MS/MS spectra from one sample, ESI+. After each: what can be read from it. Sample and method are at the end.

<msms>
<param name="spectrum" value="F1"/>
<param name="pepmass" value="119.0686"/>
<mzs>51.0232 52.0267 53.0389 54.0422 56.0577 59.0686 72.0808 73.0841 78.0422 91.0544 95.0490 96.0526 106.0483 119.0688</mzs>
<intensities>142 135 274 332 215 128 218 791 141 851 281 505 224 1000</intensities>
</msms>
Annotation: Ion formula C8H8N+; adduct and structure open. The selected precursor is its M+1 isotope peak. Retention 486 s. CE 57.

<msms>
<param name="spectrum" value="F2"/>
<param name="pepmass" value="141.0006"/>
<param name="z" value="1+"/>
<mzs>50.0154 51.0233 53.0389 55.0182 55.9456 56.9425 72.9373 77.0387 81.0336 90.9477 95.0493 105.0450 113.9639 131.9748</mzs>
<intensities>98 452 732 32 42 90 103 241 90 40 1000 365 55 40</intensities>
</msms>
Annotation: Ion formula C6H5O2S+; adduct and structure open. Some main peaks are unassigned, so the spectrum may be mixed. Retention 486 s. CE 57.

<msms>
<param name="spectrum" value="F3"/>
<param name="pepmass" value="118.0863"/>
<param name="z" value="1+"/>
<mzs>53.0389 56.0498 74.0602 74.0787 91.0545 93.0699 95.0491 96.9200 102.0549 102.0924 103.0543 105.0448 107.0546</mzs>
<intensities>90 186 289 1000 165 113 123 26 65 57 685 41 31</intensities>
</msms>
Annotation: Ion formula C5H12NO2+; adduct and structure open. Some main peaks are unassigned, so the spectrum may be mixed. Retention 486 s. CE 57.

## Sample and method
Species named by the depositors: Eggerthella lenta
Instrument: Thermo Q Exactive HF hybrid Orbitrap
Sample metadata: strain: c; chromatography: HILIC; ACQUITY UPLC BEH Amide (150 x 2.1mm,1.7um); time point: TP4
Title: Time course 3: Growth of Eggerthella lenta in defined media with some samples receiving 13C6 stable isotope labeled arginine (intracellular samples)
